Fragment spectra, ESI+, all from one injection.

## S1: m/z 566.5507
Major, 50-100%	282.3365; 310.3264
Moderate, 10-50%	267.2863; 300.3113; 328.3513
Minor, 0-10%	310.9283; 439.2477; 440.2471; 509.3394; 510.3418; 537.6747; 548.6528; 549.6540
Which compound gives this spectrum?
Tentative composition C36H72NO3+. This scan alone may not settle the call. Much of the strong signal is not assigned to this ion. Retention 62.7 min.

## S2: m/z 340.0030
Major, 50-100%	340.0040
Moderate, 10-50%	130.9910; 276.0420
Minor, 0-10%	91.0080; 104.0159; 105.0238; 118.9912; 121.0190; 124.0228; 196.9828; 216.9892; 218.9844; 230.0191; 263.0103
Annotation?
Candidate ion formulas, none certain: C12H10N3O5S2+, score 0.17. Retention 63.1 min.

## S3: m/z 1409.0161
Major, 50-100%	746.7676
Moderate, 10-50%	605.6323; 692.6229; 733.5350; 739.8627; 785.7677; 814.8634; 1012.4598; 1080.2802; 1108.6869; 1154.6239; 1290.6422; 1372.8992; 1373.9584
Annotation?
Tentative composition C76H148NO17P2+. Much of the strong signal is not assigned to this ion. Retention 59.6 min.

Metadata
Source: Homo sapiens
Mass spectrometer: LTQ Orbitrap Velos
Method: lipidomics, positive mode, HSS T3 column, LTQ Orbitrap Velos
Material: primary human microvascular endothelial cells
Time: 0 h
Treatment: mock infection
Extract: MPLEx chloroform phase (lipids)
Data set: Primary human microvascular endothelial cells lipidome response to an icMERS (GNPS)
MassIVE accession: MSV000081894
